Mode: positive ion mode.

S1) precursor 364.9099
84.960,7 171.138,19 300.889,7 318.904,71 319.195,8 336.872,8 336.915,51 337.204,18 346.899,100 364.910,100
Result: Likely inorganic or metal-containing ion. Eluted at 0.2 min.

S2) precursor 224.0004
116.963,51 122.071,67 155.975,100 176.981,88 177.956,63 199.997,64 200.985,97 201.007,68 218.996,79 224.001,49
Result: Likely inorganic or metal-containing ion. Eluted at 0.2 min.

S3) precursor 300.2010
57.070,5(C4H9+) 89.060,100(C4H9O2+ (*CCOCCO)) 133.086,53 177.112,13 204.933,7 230.930,10 232.928,6 248.940,25 272.943,7 283.175,36(C12H27O7+ (loss of NH3))
Result: Likely Hexaethylene glycol, OCCOCCOCCOCCOCCOCCO (C12H26O7, [M+NH4]+). Eluted at 0.2 min.
Chance of each structure for C12H26O7 [M+NH4]+: Hexaethylene glycol, OCCOCCOCCOCCOCCOCCO: 0.90; other: 0.10

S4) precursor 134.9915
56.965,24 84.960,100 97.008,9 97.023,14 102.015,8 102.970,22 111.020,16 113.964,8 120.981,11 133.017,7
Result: Likely inorganic or metal-containing ion. A better scan would help confirm this. Eluted at 0.2 min.

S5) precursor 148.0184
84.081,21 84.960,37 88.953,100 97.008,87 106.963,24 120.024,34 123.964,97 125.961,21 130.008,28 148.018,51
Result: Mass differences fit H2O to 130.008, CO to 120.024. Eluted at 0.2 min.

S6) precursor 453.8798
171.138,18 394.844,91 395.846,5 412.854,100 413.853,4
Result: Likely inorganic or metal-containing ion. Eluted at 0.2 min.

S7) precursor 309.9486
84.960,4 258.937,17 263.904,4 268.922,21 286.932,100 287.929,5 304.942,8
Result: Likely inorganic or metal-containing ion. Eluted at 0.2 min.

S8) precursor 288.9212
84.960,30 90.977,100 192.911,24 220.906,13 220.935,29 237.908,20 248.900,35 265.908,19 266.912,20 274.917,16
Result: Likely inorganic or metal-containing ion. Eluted at 0.2 min.

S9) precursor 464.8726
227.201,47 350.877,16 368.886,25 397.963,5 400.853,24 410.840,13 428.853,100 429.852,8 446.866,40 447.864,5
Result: Likely inorganic or metal-containing ion. Eluted at 0.2 min.

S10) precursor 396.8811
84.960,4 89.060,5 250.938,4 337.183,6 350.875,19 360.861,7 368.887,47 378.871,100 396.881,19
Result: Likely inorganic or metal-containing ion. Eluted at 0.2 min.

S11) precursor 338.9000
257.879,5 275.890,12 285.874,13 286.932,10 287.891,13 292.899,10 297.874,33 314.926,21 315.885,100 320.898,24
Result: Likely inorganic or metal-containing ion. Eluted at 0.2 min.

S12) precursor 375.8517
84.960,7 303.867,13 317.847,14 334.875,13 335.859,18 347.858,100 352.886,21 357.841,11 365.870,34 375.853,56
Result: Likely inorganic or metal-containing ion. Eluted at 0.2 min.

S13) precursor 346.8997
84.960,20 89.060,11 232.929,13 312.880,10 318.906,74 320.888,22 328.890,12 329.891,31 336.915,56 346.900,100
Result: Likely inorganic or metal-containing ion. Eluted at 0.2 min.

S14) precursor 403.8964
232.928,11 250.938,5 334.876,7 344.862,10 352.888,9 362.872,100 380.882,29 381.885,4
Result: Likely inorganic or metal-containing ion. Eluted at 0.2 min.

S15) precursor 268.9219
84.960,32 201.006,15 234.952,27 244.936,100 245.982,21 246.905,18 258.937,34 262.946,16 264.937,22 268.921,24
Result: Likely inorganic or metal-containing ion. Eluted at 0.2 min.

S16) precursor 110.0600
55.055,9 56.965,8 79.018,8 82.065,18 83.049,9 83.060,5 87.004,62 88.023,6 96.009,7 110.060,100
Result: Tentative composition C6H8NO+. A better scan would help confirm this. Eluted at 0.2 min.

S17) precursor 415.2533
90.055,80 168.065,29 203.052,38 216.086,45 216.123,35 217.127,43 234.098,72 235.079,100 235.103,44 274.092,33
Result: The ion is C18H39O10+. A better scan would help confirm this. Some main peaks are unassigned, so the spectrum may be mixed. Eluted at 0.3 min.

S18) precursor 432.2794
85.028,20(C4H5O2+) 90.055,100 125.105,20 143.031,19 163.060,21(C6H11O5+) 167.115,69 209.126,97 253.066,25 313.172,34 329.168,40
Result: Tentative composition C18H42NO10+. A better scan would help confirm this. Eluted at 0.3 min.

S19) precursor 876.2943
203.052,56(C6H12NaO6+) 208.058,37(C8H11NNaO4+) 226.069,26(C8H13NNaO5+) 365.106,57(C12H22NaO11+) 388.121,100(C14H23NNaO10+) 406.132,50(C14H25NNaO11+) 550.175,36 568.186,38 730.242,33(C28H44NO21+) 876.295,31(C32H55NNaO25+ (precursor))
Result: Likely formula C32H55NO25 ([M+Na]+, ion C32H55NNaO25+). Eluted at 0.3 min.
Chance of each structure for C32H55NO25 [M+Na]+: Lacto-N-fucopentaose V, CC(=O)NC1C(OC2C(O)C(CO)OC(OC(C(O)CO)C(OC3OC(C)C(O)C(O)C3O)C(O)C=O)C2O)OC(CO)C(O)C1OC1OC(CO)C(O)C(O)C1O: 0.20; CC(=O)NC1C(OC2C(O)C(CO)OC(OC3C(CO)OC(O)C(O)C3OC3OC(C)C(O)C(O)C3O)C2O)OC(CO)C(O)C1OC1OC(CO)C(O)C(O)C1O: 0.17; CC(=O)NC1C(OC2C(O)C(CO)OC(OC3C(CO)OC(O)C(O)C3O)C2O)OC(CO)C(OC2OC(C)C(O)C(O)C2O)C1OC1OC(CO)C(O)C(O)C1O: 0.11; CC(=O)NC1C(OC2C(O)C(CO)OC(OC3C(CO)OC(OC4OC(C)C(O)C(O)C4O)C(O)C3O)C2O)OC(CO)C(O)C1OC1OC(CO)C(O)C(O)C1O: 0.06; other: 0.46

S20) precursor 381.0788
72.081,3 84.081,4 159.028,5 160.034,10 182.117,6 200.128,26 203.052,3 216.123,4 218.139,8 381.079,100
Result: By mass alone: 84.081 C5H10N+, 72.081 C4H10N+. Eluted at 0.3 min.

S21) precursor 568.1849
138.055,5(C7H8NO2+) 203.053,16(C6H12NaO6+) 208.058,10(C8H11NNaO4+) 226.068,7(C8H13NNaO5+) 244.079,5(C8H15NNaO6+) 347.095,14(C12H20NaO10+) 348.128,12 388.121,19(C14H23NNaO10+) 406.132,8(C14H25NNaO11+) 568.184,100(C20H35NNaO16+ (precursor))
Result: Likely Glycan Lacto-N-triaose, CC(=O)NC1C(OC2C(O)C(CO)OC(OC3C(CO)OC(O)C(O)C3O)C2O)OC(CO)C(O)C1O or a close isomer (C20H35NO16, [M+Na]+). Eluted at 0.3 min.

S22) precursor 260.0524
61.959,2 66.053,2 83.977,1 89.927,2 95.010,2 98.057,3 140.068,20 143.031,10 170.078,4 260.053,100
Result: Tentative composition C8H15KNO6+. Another ion of the same compound would help confirm this. Eluted at 0.3 min.

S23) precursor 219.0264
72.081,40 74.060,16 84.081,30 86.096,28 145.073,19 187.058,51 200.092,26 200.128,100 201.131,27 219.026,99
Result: By mass alone: 74.060 C3H8NO+. Eluted at 0.3 min.

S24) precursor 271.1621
95.010,9(C3H4NaO2+) 125.105,100(C5H14N2Na+) 126.053,7(C4H9NNaO2+) 127.036,42(C4H8NaO3+) 152.068,8(C6H11NNaO2+) 167.115,96(C7H16N2NaO+) 168.063,7(C6H11NNaO3+) 197.126,25(C8H18N2NaO2+ (loss of C3H6O2)) 235.141,9 271.162,51(C11H24N2NaO4+ (precursor))
Result: Likely formula C11H24N2O4 ([M+Na]+, ion C11H24N2NaO4+). Eluted at 0.3 min.
Chance of each structure for C11H24N2O4 [M+Na]+: CC1OC(NCCCCCN)C(O)C(O)C1O (in silico): 0.14; other: 0.86

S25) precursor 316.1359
61.029,15(C2H5O2+) 84.081,16(C5H10N+) 85.028,16(C4H5O2+) 102.055,13(C4H8NO2+) 126.055,30(C6H8NO2+) 138.055,20(C7H8NO2+) 143.031,20(C4H8NaO4+) 184.045,26(C4H10NO7+) 196.094,25(C8H15NNaO3+) 316.136,100(C12H23NNaO7+ (precursor))
Result: Likely formula C12H23NO7 ([M+Na]+, ion C12H23NNaO7+). A better scan would help confirm this. Eluted at 0.3 min.
Chance of each structure for C12H23NO7 [M+Na]+: CC(C)CC(NC(C=O)C(O)C(O)C(O)CO)C(=O)O: 0.11; CCC(C)C(NC(C=O)C(O)C(O)C(O)CO)C(=O)O (in silico): 0.08; CC(C)CC(NC1OC(CO)C(O)C(O)C1O)C(=O)O: 0.03; other: 0.78

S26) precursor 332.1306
102.055,7(C4H8NO2+) 126.055,11(C6H8NO2+) 127.037,27(C4H8NaO3+) 184.045,11(C4H10NO7+) 186.074,27(C6H13NNaO4+) 212.076,9(C6H14NO7+) 228.084,46(C8H15NNaO5+) 258.095,11(C9H17NNaO6+ (loss of C3H6O2)) 314.084,19 332.131,100(C12H23NNaO8+ (precursor))
Result: Tentative composition C12H23NNaO8+. Eluted at 0.3 min.

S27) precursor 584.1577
86.097,17(C5H12N+) 126.055,21(C6H8NO2+) 138.055,39(C7H8NO2+) 184.045,44(C4H10NO7+) 186.076,20(C8H12NO4+) 204.087,30(C8H14NO5+) 230.138,17(C11H20NO4+) 258.133,16(C12H20NO5+) 276.143,50(C12H22NO6+) 584.158,100(C20H35KNO16+ (precursor))
Result: Tentative composition C20H35KNO16+. Eluted at 0.3 min.

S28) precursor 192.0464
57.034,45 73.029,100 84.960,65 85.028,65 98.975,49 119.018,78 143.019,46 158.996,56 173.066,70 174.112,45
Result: No confident match or formula. Eluted at 0.3 min.

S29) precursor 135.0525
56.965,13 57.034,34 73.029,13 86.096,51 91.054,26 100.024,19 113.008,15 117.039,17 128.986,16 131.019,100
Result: The ion is C5H8N2NaO+. Another ion of the same compound would help confirm this. Some main peaks are unassigned, so the spectrum may be mixed. Eluted at 0.3 min.

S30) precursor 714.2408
75.044,43(C3H7O2+) 126.055,34(C6H8NO2+) 138.055,100(C7H8NO2+) 168.065,40(C8H10NO3+) 184.045,31(C4H10NO7+) 186.077,35(C8H12NO4+) 204.086,77(C8H14NO5+) 286.077,50(C8H16NO10+) 388.119,53(C23H18NO5+) 714.243,51(C26H45NNaO20+ (precursor))
Result: Likely formula C26H45NO20 ([M+Na]+, ion C26H45NNaO20+). Eluted at 0.3 min.
Chance of each structure for C26H45NO20 [M+Na]+: CC(=O)NC1C(O)OC(CO)C(OC2OC(CO)C(OC3OC(CO)C(O)C(O)C3OC3OC(C)C(O)C(O)C3O)C(O)C2O)C1O: 0.05; CC(=O)NC1C(OCC2OC(O)C(O)C(O)C2O)OC(CO)C(OC2OC(CO)C(O)C(OC3OC(C)C(O)C(O)C3O)C2O)C1O: 0.05; CC(=O)NC1C(OC2C(O)C(OC3C(C)OC(O)C(O)C3O)OC(CO)C2OC2OC(CO)C(O)C(O)C2O)OC(CO)C(O)C1O: 0.03; other: 0.87

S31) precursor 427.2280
84.081,45(C5H10N+) 86.096,25(C5H12N+) 164.107,26(C10H14NO+) 212.128,100(C11H18NO3+) 230.139,91(C11H20NO4+) 246.133,62(C11H20NO5+) 248.149,33(C11H22NO5+) 391.207,32(C17H31N2O8+ (loss of 2 H2O)) 409.218,24(C17H33N2O9+ (loss of H2O)) 427.228,90(C17H35N2O10+ (precursor))
Result: Likely formula C17H34N2O10 ([M+H]+, ion C17H35N2O10+). Likely class: Organooxygen compounds. A better scan would help confirm this. Eluted at 0.3 min.

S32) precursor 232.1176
84.081,46(C5H10N+) 86.096,40(C5H12N+) 87.044,46(C4H7O2+) 100.076,38(C5H10NO+) 111.044,36(C6H7O2+) 129.003,60 147.014,83 196.097,54(C10H14NO3+ (loss of 2 H2O)) 214.107,62(C10H16NO4+ (loss of H2O)) 232.118,100(C10H18NO5+ (precursor))
Result: The ion is C10H18NO5+. Eluted at 0.3 min.

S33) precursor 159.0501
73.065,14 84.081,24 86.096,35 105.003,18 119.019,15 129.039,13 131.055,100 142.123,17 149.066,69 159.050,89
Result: Mass differences fit CO to 131.055, CH2O to 129.039. Eluted at 0.4 min.

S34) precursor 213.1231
70.065,100(C4H8N+) 116.070,27(C5H10NO2+ (loss of C5H7NO)) 213.123,30(C10H17N2O3+ (precursor))
Result: Likely Pro-Pro, O=C(O)C1CCCN1C(=O)C1CCCN1 or a close isomer (C10H16N2O3, [M+H]+). Likely class: Carboxylic acids and derivatives. Eluted at 0.4 min.
Chance of each structure for C10H16N2O3 [M+H]+: Pro-Pro, O=C(O)C1CCCN1C(=O)C1CCCN1: 0.74; other: 0.26

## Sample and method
Organism: Homo sapiens
MS platform: Q Exactive
Study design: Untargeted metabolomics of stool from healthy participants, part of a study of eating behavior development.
Sample: clinical group: healthy; method: C18 RP-UHPLC, Q Exactive, positive mode; extract: ethanol-water (9:1); material: stool
Project: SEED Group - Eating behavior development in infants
